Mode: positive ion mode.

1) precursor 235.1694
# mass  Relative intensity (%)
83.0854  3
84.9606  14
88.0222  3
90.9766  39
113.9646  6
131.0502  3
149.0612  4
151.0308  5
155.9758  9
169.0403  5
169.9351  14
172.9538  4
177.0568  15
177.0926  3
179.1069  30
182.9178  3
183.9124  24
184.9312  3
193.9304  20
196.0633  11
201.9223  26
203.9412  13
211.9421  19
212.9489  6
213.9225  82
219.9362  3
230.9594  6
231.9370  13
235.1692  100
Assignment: Ion formula probably C15H23O2+. A better scan would help confirm this. Some main peaks are unassigned, so the spectrum may be mixed. Retention time: 0.5 min.

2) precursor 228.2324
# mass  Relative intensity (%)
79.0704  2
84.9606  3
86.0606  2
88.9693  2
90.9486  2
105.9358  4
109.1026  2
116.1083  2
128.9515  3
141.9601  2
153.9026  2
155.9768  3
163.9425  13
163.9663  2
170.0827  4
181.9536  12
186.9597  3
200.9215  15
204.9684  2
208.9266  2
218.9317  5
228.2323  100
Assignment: Likely inorganic or metal-containing ion. Retention time: 0.5 min.

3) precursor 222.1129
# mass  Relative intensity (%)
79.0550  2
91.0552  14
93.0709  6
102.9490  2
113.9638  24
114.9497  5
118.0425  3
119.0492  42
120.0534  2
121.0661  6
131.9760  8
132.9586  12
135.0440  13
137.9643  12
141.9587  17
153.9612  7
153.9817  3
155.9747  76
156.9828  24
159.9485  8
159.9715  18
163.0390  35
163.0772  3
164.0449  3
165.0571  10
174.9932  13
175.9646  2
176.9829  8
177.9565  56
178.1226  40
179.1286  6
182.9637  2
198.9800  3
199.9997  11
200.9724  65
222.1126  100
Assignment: Ion formula C12H16NO3+; adduct and structure open. Some main peaks are unassigned, so the spectrum may be mixed. Retention time: 0.5 min.

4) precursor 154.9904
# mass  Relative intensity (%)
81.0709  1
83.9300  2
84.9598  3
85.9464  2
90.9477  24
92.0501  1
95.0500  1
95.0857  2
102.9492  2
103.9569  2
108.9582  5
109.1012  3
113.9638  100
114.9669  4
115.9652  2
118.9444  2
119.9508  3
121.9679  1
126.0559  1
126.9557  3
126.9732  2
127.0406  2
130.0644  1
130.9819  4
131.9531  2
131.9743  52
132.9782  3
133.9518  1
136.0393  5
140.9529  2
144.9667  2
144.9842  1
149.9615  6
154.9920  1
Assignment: Likely inorganic or metal-containing ion. Retention time: 0.5 min.

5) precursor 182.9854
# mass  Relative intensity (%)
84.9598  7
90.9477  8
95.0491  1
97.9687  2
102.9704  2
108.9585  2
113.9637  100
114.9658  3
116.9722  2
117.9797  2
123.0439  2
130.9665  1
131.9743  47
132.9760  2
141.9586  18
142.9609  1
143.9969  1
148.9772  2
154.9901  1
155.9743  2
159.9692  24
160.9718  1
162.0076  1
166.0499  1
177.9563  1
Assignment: Likely inorganic or metal-containing ion. Retention time: 0.5 min.

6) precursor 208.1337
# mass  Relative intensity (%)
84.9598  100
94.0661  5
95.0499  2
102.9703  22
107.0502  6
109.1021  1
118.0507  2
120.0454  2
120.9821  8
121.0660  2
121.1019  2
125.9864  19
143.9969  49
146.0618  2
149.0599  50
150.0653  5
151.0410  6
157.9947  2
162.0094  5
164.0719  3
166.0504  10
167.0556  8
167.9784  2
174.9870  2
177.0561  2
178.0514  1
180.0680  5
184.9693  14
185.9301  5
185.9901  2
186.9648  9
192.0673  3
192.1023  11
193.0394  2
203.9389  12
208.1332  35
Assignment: Ion formula probably C12H18NO2+. Some main peaks are unassigned, so the spectrum may be mixed. Retention time: 0.5 min.

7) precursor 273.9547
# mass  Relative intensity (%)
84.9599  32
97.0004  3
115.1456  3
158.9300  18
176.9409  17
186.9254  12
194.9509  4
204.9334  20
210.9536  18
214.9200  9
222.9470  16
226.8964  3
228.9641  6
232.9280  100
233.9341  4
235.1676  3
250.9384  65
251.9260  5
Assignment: Likely inorganic or metal-containing ion. Retention time: 0.6 min.

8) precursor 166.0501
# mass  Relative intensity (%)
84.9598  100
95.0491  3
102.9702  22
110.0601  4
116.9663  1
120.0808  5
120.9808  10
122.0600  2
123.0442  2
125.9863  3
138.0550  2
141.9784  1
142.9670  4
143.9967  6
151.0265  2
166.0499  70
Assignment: Reads as calcium adduct ion (CaC2H12N3O3+). Retention time: 0.6 min.

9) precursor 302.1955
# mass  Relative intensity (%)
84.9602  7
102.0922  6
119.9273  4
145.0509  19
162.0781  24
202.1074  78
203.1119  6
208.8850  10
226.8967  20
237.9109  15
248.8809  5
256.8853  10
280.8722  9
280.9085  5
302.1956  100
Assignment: Ion formula probably C15H28NO5+. A better scan would help confirm this. Retention time: 0.6 min.

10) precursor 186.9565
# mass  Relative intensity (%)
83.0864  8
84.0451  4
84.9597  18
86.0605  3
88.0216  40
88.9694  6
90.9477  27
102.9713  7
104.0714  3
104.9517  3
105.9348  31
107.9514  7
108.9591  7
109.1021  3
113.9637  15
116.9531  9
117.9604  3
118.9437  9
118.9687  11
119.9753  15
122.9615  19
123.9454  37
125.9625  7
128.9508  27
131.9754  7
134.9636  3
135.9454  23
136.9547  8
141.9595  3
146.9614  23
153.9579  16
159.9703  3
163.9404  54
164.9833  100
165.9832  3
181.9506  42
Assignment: Likely inorganic or metal-containing ion. Retention time: 0.6 min.

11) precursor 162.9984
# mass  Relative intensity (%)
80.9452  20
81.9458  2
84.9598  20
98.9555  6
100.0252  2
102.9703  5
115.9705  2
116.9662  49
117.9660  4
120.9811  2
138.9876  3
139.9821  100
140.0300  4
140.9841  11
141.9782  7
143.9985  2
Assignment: Likely inorganic or metal-containing ion. Retention time: 0.6 min.

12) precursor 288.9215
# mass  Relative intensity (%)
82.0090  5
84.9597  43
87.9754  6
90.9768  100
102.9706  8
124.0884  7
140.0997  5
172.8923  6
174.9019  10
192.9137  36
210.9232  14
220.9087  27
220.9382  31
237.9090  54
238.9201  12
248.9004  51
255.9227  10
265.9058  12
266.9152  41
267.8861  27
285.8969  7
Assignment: Likely inorganic or metal-containing ion. Retention time: 0.6 min.

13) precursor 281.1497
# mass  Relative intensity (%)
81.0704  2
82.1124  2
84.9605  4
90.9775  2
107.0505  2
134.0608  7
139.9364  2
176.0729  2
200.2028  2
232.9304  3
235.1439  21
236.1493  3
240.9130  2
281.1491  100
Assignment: Ion C14H21N2O4+, likely [M+H]+ of C14H20N2O4; structure open. A better scan would help confirm this. Retention time: 0.7 min.
Assigned peaks: m/z 81.0704 C6H9+; m/z 134.0608 C8H8NO+; m/z 235.1439 C13H19N2O2+ (CH2O2 lost); m/z 281.1491 C14H21N2O4+ (precursor)

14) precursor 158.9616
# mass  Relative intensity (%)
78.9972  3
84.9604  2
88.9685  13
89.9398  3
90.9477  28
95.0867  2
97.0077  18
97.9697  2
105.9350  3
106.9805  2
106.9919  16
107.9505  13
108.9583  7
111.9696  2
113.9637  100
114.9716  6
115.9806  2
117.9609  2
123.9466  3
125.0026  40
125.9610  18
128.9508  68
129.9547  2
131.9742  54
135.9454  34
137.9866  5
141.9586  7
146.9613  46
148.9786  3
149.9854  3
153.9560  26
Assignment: Likely inorganic or metal-containing ion. Retention time: 0.7 min.

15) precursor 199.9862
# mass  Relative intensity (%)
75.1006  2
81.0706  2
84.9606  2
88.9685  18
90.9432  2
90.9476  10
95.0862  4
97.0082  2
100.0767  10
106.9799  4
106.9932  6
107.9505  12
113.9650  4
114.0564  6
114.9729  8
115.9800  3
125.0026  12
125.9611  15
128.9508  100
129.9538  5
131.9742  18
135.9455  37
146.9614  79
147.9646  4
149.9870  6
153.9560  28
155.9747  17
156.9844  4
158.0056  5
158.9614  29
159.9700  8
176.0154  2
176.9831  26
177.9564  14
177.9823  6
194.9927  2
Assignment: Likely inorganic or metal-containing ion. Retention time: 0.7 min.

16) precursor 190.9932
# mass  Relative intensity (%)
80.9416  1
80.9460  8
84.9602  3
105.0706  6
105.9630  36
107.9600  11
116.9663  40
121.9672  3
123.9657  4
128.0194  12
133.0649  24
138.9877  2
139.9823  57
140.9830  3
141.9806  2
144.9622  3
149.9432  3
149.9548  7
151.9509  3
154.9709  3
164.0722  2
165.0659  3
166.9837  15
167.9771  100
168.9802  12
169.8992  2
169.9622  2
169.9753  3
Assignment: Likely inorganic or metal-containing ion. Retention time: 0.9 min.

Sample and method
Source: Zea mays
MS platform: Q-Exactive
Preparation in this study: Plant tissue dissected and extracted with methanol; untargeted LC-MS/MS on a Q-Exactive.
Material: corn plant tissue
Treatment: untreated control
Extract: methanol
Title: Corn-Bacillus Interaction V
Repository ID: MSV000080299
